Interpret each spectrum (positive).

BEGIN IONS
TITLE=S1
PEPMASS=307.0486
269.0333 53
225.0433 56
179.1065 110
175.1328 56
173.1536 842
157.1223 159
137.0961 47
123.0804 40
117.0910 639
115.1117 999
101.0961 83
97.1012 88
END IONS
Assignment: Fragments with one fitting formula: 117.0910 C6H13O2+, 101.0961 C6H13O+, 97.1012 C7H13+. Retention time: 543 s.

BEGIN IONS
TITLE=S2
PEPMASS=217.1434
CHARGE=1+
203.1272 471 C10H19O4+ (loss of CH2)
157.1220 83 C9H17O2+ from *CCCCCCCC(=O)OC
153.0906 181 C9H13O2+ (loss of C2H8O2)
135.0800 231 C9H11O+ (loss of C2H10O3)
125.0958 999 C8H13O+ (loss of C3H8O3)
107.0853 305 C8H11+ (loss of C3H10O4)
97.1009 740 C7H13+ (loss of C4H8O4)
93.0697 68 C7H9+ (loss of C4H12O4)
83.0854 170 C6H11+ (loss of C5H10O4)
81.0698 57 C6H9+ (loss of C5H12O4)
79.0542 76 C6H7+ (loss of C5H14O4)
END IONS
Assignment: [M+H]+ of C11H20O4, probably Dimethyl azelate, COC(=O)CCCCCCCC(=O)OC. Likely class: Fatty Acyls. Estimated probability 0.71. Retention time: 555 s.
Structure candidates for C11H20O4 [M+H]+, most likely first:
0.71 Dimethyl azelate, COC(=O)CCCCCCCC(=O)OC
0.04 10-Methoxy-10-oxodecanoic acid, COC(=O)CCCCCCCCC(=O)O
0.25 other

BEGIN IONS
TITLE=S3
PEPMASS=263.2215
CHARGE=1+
151.0965 408 C6H15O4+ from *OCCOCCOCCO
133.0859 127
107.0703 68 C4H11O3+ from *OCCOCCO
89.0597 999
END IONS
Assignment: [M+H]+ of C14H30O4, probably 2-[2-(2-octoxyethoxy)ethoxy]ethanol, CCCCCCCCOCCOCCOCCO. Likely class: Organooxygen compounds. Estimated probability 0.77. Retention time: 570 s.
Structure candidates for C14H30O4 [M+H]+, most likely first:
0.77 2-[2-(2-octoxyethoxy)ethoxy]ethanol, CCCCCCCCOCCOCCOCCO
0.03 2-[2-[2-(2-ethylhexoxy)ethoxy]ethoxy]ethanol, CCCCC(CC)COCCOCCOCCO
0.20 other

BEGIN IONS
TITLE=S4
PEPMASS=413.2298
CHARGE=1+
299.1617 452 C12H28O6P+ (loss of C6H10O2)
199.0728 995 C6H16O5P+
143.0103 154 C2H8O5P+
124.9997 47 C2H6O4P+
115.0753 999 C6H11O2+
101.0960 339 C6H13O+
98.9841 159 H4O4P+
83.0856 228 C6H11+
END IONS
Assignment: Likely formula C18H37O8P ([M+H]+, ion C18H38O8P+). Likely class: Organic phosphoric acids and derivatives. Estimated probability 0.81. Retention time: 579 s.

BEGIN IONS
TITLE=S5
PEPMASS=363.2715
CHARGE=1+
363.2717 999 precursor
293.1935 75 C18H29OS+ (loss of C5H10)
265.1620 475 C16H25OS+ (loss of C7H14)
251.1465 83 C15H23OS+ (loss of C8H16)
209.0992 104 C12H17OS+ (loss of C11H22)
195.0837 178 C11H15OS+ (loss of C12H24)
181.0680 227 C10H13OS+ (loss of C13H26)
179.1066 51
175.1117 52 C12H15O+ (loss of C11H24S)
167.0525 244 C9H11OS+ (loss of C14H28)
165.0910 64
161.0960 122 C11H13O+
153.0368 131 C8H9OS+
151.0752 44
147.0804 66 C10H11O+
139.0212 98 C7H7OS+
135.0804 37 C9H11O+
111.1168 886 C8H15+
85.1012 150 C6H13+
83.0855 52 C6H11+
END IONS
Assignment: Tentative composition C23H39OS+. Estimated probability 0.75. Retention time: 585 s.

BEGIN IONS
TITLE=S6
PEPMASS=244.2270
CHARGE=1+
244.2269 720 precursor
229.1461 42
227.2006 999 C14H27O2+ (loss of NH3)
226.2165 250 C14H28NO+ (loss of H2O)
214.1223 48
191.1795 121 C14H23+ (loss of 2 H2O + NH3)
187.0991 64
183.1744 97 C12H23O+ (loss of C2H7NO)
151.1481 90 C11H19+ (loss of C3H11NO2)
123.1168 123 C9H15+ (loss of C5H15NO2)
121.1011 47 C9H13+ (loss of C5H17NO2)
109.1012 233 C8H13+ (loss of C6H17NO2)
97.1012 56 C7H13+ (loss of C7H17NO2)
95.0855 347 C7H11+ (loss of C7H19NO2)
85.1013 191 C6H13+ (loss of C8H17NO2)
83.0857 102 C6H11+ (loss of C8H19NO2)
81.0700 119 C6H9+ (loss of C8H21NO2)
END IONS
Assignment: Likely N-lauroylethanolamine, CCCCCCCCCCCC(=O)NCCO or a close isomer (C14H29NO2, [M+H]+). Likely class: Organonitrogen compounds. Estimated probability 0.71. Retention time: 591 s.

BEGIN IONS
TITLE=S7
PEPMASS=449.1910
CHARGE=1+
335.1228 372 C12H25NaO7P+ (loss of C6H10O2)
221.0548 999 C6H15NaO5P+
115.0752 460 C6H11O2+
END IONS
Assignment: Likely formula C18H35O9P ([M+Na]+, ion C18H35NaO9P+). Estimated probability 0.70. Retention time: 595 s.
Structure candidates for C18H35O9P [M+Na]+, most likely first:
0.13 CCCCOCCOP(=O)(OCCOC(=O)CCC)OCCOC(=O)CCC (in silico)
0.06 CCCCOCCOP(=O)(OCCOC(=O)C(C)C)OCCOC(=O)C(C)C (in silico)
0.81 other

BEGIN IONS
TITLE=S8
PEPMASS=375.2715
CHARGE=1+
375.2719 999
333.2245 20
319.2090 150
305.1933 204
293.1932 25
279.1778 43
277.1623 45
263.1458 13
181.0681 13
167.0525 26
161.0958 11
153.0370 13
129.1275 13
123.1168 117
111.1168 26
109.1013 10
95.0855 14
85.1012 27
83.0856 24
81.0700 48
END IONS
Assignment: Precursor loses C4H8 to 319.2090. Fragments with one fitting formula: 161.0958 C11H13O+, 129.1275 C8H17O+, 123.1168 C9H15+, 111.1168 C8H15+, 95.0855 C7H11+, 85.1012 C6H13+, 83.0856 C6H11+, 81.0700 C6H9+. Formula candidates: C24H39OS+ (score 0.49, explains 100%). Retention time: 605 s.

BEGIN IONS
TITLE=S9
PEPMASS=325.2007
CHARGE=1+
325.2023 46 precursor
293.1746 81 C17H25O4+ (loss of CH4O)
269.1382 188 C14H21O5+ (loss of C4H8)
237.1121 889 C13H17O4+ (loss of C5H12O)
209.1172 999 C12H17O3+ (loss of C6H12O2)
191.1066 58 C12H15O2+ (loss of C6H14O3)
181.0494 51 C9H9O4+ (loss of C9H20O)
153.0546 80 C8H9O3+ (loss of C10H20O2)
111.0440 52 C6H7O2+
END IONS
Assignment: Likely formula C18H28O5 ([M+H]+, ion C18H29O5+). Estimated probability 0.84. Retention time: 609 s.

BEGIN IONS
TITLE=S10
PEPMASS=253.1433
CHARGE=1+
221.1507 105
221.1172 698 C13H17O3+ (loss of CH4O)
207.1015 999 C12H15O3+ (loss of C2H6O)
193.1223 376 C12H17O2+ (loss of C2H4O2)
193.1015 124
189.0907 114 C12H13O2+ (loss of C2H8O2)
179.1066 316 C11H15O2+ (loss of C3H6O2)
177.1273 92 C12H17O+ (loss of C2H4O3)
175.1118 106 C12H15O+ (loss of C2H6O3)
165.0547 300 C9H9O3+ (loss of C5H12O)
161.0961 151 C11H13O+ (loss of C3H8O3)
153.0546 232 C8H9O3+ (loss of C6H12O)
151.0390 300 C8H7O3+ (loss of C6H14O)
147.1168 95 C11H15+ (loss of C3H6O4)
143.0855 74 C11H11+ (loss of C3H10O4)
137.0596 179 C8H9O2+ (loss of C6H12O2)
135.1168 84 C10H15+ (loss of C4H6O4)
133.1012 248 C10H13+ (loss of C4H8O4)
123.0804 79 C8H11O+ (loss of C6H10O3)
121.1011 109 C9H13+ (loss of C5H8O4)
119.0855 102 C9H11+ (loss of C5H10O4)
115.0389 109 C5H7O3+ (loss of C9H14O)
109.1012 107 C8H13+ (loss of C6H8O4)
107.0855 116 C8H11+ (loss of C6H10O4)
95.0855 129 C7H11+ (loss of C7H10O4)
93.0699 73 C7H9+ (loss of C7H12O4)
85.0285 100 C4H5O2+ (loss of C10H16O2)
83.0856 77 C6H11+ (loss of C8H10O4)
END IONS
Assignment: Likely formula C14H20O4 ([M+H]+, ion C14H21O4+). Estimated probability 0.85. Retention time: 619 s.

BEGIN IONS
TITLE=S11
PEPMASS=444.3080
399.2505 325 C18H40O7P+ (loss of C2H7N)
299.1617 716 C12H28O6P+ (loss of C8H19NO)
199.0728 999 C6H16O5P+
143.0103 127 C2H8O5P+
124.9997 43 C2H6O4P+
101.0961 294 C6H13O+
98.9841 100 H4O4P+
89.0597 131 C4H9O2+
83.0856 195 C6H11+
END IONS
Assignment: Likely formula C20H43O7P ([M+NH4]+, ion C20H47NO7P+). Estimated probability 0.84. Retention time: 627 s.
Structure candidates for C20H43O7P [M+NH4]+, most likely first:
0.10 CCCCCCOCCOP(=O)(OCCOCCCC)OCCOCCCC (in silico)
0.90 other

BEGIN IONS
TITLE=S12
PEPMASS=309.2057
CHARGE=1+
309.2063 147 precursor
295.1903 254 C17H27O4+ (loss of CH2)
281.2111 315 C17H29O3+ (loss of CO)
277.1798 751 C17H25O3+ (loss of CH4O)
259.1692 108 C17H23O2+ (loss of CH6O2)
253.1433 236 C14H21O4+ (loss of C4H8)
249.1848 260 C16H25O2+ (loss of C2H4O2)
221.1172 725 C13H17O3+ (loss of C5H12O)
209.1171 477 C12H17O3+ (loss of C6H12O)
207.1015 147 C12H15O3+ (loss of C6H14O)
203.1064 305
199.1480 170 C15H19+ (loss of C3H10O4)
197.0807 132 C10H13O4+ (loss of C8H16)
193.1222 999 C12H17O2+ (loss of C6H12O2)
179.1065 329 C11H15O2+ (loss of C7H14O2)
177.1273 190 C12H17O+ (loss of C6H12O3)
175.1117 315 C12H15O+ (loss of C6H14O3)
165.0545 258 C9H9O3+ (loss of C9H20O)
161.0959 185 C11H13O+ (loss of C7H16O3)
151.1116 100 C10H15O+ (loss of C8H14O3)
147.1167 288 C11H15+ (loss of C7H14O4)
137.0596 320 C8H9O2+ (loss of C10H20O2)
133.1011 495 C10H13+ (loss of C8H16O4)
123.0440 98 C7H7O2+ (loss of C11H22O2)
119.0854 157 C9H11+ (loss of C9H18O4)
115.0389 444 C5H7O3+ (loss of C13H22O)
85.0284 470 C4H5O2+
83.0856 129 C6H11+
END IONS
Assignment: Likely formula C18H28O4 ([M+H]+, ion C18H29O4+). Estimated probability 0.74. Retention time: 636 s.

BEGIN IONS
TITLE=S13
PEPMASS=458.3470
441.3207 213 C25H45O6+ (loss of NH3)
315.1801 999 C16H27O6+ (loss of C9H21N)
291.2318 203
271.1538 51 C14H23O5+ (loss of C11H25NO)
247.2057 188 C17H27O+
227.1279 66 C12H19O4+
209.1171 250 C12H17O3+
177.1122 117
165.0909 614 C10H13O2+
163.1116 46 C11H15O+
147.0803 135 C10H11O+
133.0858 675
121.0647 909 C8H9O+
93.0698 115 C7H9+
89.0597 944
87.0441 48 C4H7O2+
85.1012 146 C6H13+
END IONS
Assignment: [M+NH4]+ of C25H44O6; a weak lead is CCCCCCCCCc1ccc(OCCOCCOCCOCCOCCO)cc1 or something close to it. Likely class: Benzene and substituted derivatives. Estimated probability 0.51. Retention time: 640 s.
Structure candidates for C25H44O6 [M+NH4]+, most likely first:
0.28 CCCCCCC(C)(C)c1ccc(OCCOCCOCCOCCOCCO)cc1
0.14 CCCCCCCCCc1ccc(OCCOCCOCCOCCOCCO)cc1
0.58 other

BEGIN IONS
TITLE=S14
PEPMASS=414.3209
397.2953 64 C23H41O5+ (loss of NH3)
291.2314 44
271.1539 999 C14H23O5+ (loss of C9H21N)
209.1171 138 C12H17O3+
199.0729 66
183.1017 50 C10H15O3+
177.1120 69
165.0909 471 C10H13O2+
147.0804 53 C10H11O+
143.0103 78
133.0858 254
121.0647 695 C8H9O+
98.9841 55
93.0699 76 C7H9+
89.0597 505
85.1012 129 C6H13+
END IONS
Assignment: Likely formula C23H40O5 ([M+NH4]+, ion C23H44NO5+). Estimated probability 0.99. Retention time: 641 s.
Structure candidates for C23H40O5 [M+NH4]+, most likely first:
0.30 CCCCCCC(C)(C)c1ccc(OCCOCCOCCOCCO)cc1
0.70 other

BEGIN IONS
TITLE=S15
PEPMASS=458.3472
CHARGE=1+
441.3211 242 C25H45O6+ (loss of NH3)
315.1802 879 C16H27O6+ (loss of C9H21N)
291.2317 234
247.2057 133 C17H27O+
227.1277 64 C12H19O4+
209.1172 255 C12H17O3+
177.1124 108
165.0910 587 C10H13O2+
163.1116 65 C11H15O+
149.0961 113 C10H13O+
147.0804 137 C10H11O+
135.0804 90 C9H11O+
133.0859 739
121.0648 999 C8H9O+
93.0698 113 C7H9+
91.0541 46 C7H7+
89.0597 986
87.0442 47 C4H7O2+
85.1012 245 C6H13+
END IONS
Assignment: [M+NH4]+ of C25H44O6; a weak lead is CCCCCCCCCc1ccc(OCCOCCOCCOCCOCCO)cc1 or something close to it. Likely class: Benzene and substituted derivatives. Estimated probability 0.51. Retention time: 646 s.
Structure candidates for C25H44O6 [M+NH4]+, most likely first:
0.28 CCCCCCC(C)(C)c1ccc(OCCOCCOCCOCCOCCO)cc1
0.14 CCCCCCCCCc1ccc(OCCOCCOCCOCCOCCO)cc1
0.58 other

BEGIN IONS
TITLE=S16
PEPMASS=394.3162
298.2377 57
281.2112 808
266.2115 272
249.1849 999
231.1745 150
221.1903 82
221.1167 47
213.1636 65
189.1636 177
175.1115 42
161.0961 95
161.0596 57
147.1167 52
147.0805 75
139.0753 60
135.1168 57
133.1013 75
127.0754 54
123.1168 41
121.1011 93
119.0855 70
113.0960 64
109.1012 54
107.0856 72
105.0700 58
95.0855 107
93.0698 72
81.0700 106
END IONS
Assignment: Composition C20H44NO6+; not identified further. A better scan would help confirm this. Some main peaks are unassigned, so the spectrum may be mixed. Retention time: 646 s.

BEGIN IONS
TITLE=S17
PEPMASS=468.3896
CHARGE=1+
451.3632 179 C24H51O7+ (loss of NH3)
283.1750 166 C12H27O7+ (loss of C12H27N)
257.2475 77 C16H33O2+
177.1127 154
163.0755 41 C10H11O2+
135.1169 43 C10H15+
133.0859 533
121.1010 49 C9H13+
111.1170 48 C8H15+
109.1012 66 C8H13+
107.0856 51 C8H11+
107.0700 41 C4H11O3+
97.1012 53 C7H13+
95.0856 56 C7H11+
89.0597 999
85.1012 193 C6H13+
81.0701 46 C6H9+
END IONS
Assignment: Likely formula C24H50O7 ([M+NH4]+, ion C24H54NO7+). Likely class: Organooxygen compounds. Estimated probability 0.79. Retention time: 656 s.
Structure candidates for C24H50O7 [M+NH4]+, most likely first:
0.38 Hexaethylene glycol monododecyl ether, CCCCCCCCCCCCOCCOCCOCCOCCOCCOCCO
0.05 CCCCCCCCCCC(C)OCCOCCOCCOCCOCCOCCO (in silico)
0.57 other

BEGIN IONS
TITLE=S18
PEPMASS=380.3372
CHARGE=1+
363.3109 389 C20H43O5+ (loss of NH3)
195.1226 476 C8H19O5+ (loss of C12H27N)
177.1118 94
151.0964 73 C6H15O4+
133.0858 484
111.1163 47 C8H15+
107.0856 56 C8H11+
107.0704 80 C4H11O3+
97.1013 48 C7H13+
89.0597 999
85.1014 228 C6H13+
END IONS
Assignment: Likely 3,6,9,12-Tetraoxatetracosan-1-ol, CCCCCCCCCCCCOCCOCCOCCOCCO or a close isomer (C20H42O5, [M+NH4]+). Likely class: Organooxygen compounds. Estimated probability 0.82. Retention time: 658 s.
Structure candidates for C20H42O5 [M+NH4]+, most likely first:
0.82 3,6,9,12-Tetraoxatetracosan-1-ol, CCCCCCCCCCCCOCCOCCOCCOCCO
0.06 2-[2-[2-[2-(3-methylundecoxy)ethoxy]ethoxy]ethoxy]ethanol, CCCCCCCCC(C)CCOCCOCCOCCOCCO
0.12 other

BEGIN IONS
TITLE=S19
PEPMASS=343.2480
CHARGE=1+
325.2160 111
311.1996 281
283.2060 287
269.1902 104
265.1947 134
243.0995 888
199.0728 346
161.0809 178 C7H13O4+ (loss of C12H22O)
147.0651 143 C6H11O4+ (loss of C13H24O)
143.0702 162 C7H11O3+
143.0104 953
137.0961 119 C9H13O+
129.0908 147 C7H13O2+
129.0546 429 C6H9O3+
124.9999 305
123.1167 165 C9H15+
115.0754 264 C6H11O2+
111.0441 394 C6H7O2+
109.1014 321 C8H13+
107.0855 157 C8H11+
101.0962 594 C6H13O+
101.0598 145 C5H9O2+
98.9841 999
97.0648 137 C6H9O+
95.0855 320 C7H11+
89.0598 148
83.0857 663 C6H11+
81.0702 244 C6H9+
END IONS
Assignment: Likely formula C19H34O5 ([M+H]+, ion C19H35O5+). A better scan would help confirm this. Estimated probability 0.80. Retention time: 659 s.

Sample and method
Source given for the study: environmental samples
MS platform: Q Exactive
Run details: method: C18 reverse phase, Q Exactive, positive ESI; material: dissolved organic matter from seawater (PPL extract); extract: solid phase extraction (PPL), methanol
Title: Lab ETNP 2017 and 2018
Accession: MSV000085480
